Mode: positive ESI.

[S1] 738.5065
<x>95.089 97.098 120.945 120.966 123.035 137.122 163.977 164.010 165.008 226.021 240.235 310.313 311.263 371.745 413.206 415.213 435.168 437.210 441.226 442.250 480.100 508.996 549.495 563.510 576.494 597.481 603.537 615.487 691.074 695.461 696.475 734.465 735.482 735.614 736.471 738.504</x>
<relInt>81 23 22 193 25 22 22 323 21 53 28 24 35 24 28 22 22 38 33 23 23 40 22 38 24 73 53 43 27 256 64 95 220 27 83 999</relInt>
Ion C39H74NNaO8P+, likely [M+Na]+ of C39H74NO8P; structure open. Class: Glycerophospholipids. Estimated probability 0.75. Observed at 12.0 min.
Assigned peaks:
- 311.263 C22H33N+•
- 413.206 C19H35NaO6P+
- 437.210 C21H35NaO6P+
- 695.461 C37H69NaO8P+ (loss of C2H5N)
- 738.504 C39H74NNaO8P+ precursor

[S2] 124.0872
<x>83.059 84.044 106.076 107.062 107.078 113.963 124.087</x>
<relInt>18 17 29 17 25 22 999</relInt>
Composition C6H10N3+; not identified further. This scan alone may not settle the call. Observed at 12.2 min.

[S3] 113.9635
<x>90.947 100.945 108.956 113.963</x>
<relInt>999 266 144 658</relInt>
Reads as iron adduct ion (FeC2H4NO+). This scan alone may not settle the call. Estimated probability 0.92. Observed at 12.2 min.

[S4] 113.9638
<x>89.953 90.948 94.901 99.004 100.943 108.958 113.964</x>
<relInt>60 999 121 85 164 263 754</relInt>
Likely inorganic or metal-containing ion. Estimated probability 0.80. Observed at 12.2 min.

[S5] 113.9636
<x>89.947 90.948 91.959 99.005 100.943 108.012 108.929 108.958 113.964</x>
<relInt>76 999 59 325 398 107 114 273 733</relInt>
Likely inorganic or metal-containing ion. Estimated probability 0.80. Observed at 12.2 min.

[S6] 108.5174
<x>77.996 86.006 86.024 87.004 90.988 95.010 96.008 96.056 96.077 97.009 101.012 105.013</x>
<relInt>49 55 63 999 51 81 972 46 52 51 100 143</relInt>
No confident formula. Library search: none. Observed at 12.2 min.

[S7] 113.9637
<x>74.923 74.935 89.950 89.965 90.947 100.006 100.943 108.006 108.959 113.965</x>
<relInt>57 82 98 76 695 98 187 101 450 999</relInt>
Likely inorganic or metal-containing ion. This scan alone may not settle the call. Estimated probability 0.78. Observed at 12.2 min.

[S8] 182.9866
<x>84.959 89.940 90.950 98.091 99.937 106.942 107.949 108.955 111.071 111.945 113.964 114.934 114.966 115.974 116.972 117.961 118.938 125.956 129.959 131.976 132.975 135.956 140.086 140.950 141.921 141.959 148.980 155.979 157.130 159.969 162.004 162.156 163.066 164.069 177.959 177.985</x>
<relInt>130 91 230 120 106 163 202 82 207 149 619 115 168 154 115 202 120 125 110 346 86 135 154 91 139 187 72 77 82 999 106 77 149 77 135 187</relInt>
Likely inorganic or metal-containing ion. This scan alone may not settle the call. Estimated probability 0.77. Observed at 12.3 min.

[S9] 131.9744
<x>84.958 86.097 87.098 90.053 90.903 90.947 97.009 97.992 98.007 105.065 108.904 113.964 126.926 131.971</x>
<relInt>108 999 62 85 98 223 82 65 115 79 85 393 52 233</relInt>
Reads as iron adduct ion (FeC2H6NO2+). Estimated probability 0.95. Observed at 12.3 min.

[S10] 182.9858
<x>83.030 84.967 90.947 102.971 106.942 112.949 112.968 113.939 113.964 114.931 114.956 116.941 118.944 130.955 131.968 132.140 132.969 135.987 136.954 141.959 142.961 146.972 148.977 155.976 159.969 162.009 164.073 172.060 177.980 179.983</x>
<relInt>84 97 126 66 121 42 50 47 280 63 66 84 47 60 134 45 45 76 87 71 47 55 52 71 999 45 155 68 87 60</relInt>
Likely inorganic or metal-containing ion. This scan alone may not settle the call. Estimated probability 0.78. Observed at 12.3 min.

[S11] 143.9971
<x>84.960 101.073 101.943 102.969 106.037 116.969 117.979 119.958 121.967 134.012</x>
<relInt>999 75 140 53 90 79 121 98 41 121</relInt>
Likely inorganic or metal-containing ion. Estimated probability 0.80. Observed at 12.4 min.

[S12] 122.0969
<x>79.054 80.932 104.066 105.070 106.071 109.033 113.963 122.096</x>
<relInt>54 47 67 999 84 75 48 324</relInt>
Composition C8H12N+; not identified further. Class: Benzene and substituted derivatives. This scan alone may not settle the call. Estimated probability 0.94. Observed at 12.4 min.
Assigned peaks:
- 79.054 C6H7+ (loss of C2H5N)
- 105.070 C8H9+ (loss of NH3)
- 122.096 C8H12N+ precursor

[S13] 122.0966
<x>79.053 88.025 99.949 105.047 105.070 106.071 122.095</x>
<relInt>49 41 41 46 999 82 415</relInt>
Composition C8H12N+; not identified further. Class: Benzene and substituted derivatives. This scan alone may not settle the call. Estimated probability 0.95. Observed at 12.4 min.
Assigned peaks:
- 105.070 C8H9+ (loss of NH3)
- 122.095 C8H12N+ precursor

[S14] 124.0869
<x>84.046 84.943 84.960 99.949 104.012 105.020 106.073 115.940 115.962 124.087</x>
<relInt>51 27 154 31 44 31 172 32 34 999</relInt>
Composition C6H10N3+; not identified further. This scan alone may not settle the call. Observed at 12.5 min.

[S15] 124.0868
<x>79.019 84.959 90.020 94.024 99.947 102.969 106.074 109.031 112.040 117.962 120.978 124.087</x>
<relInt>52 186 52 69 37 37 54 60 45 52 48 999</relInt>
Best ion formula, uncertain: C6H10N3+. This scan alone may not settle the call. Observed at 12.5 min.

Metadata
Organism or sample type: Escherichia coli
Mass spectrometer: maXis 4G
Preparation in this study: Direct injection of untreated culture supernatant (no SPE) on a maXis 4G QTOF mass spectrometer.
Run details: method: direct injection, maXis 4G; extract: untreated, no SPE; material: culture supernatant; setting: American Gut bloom isolates
Study: AMG Bloom Attack untreated supernatant
Keywords: bloom, bacteria, cultures
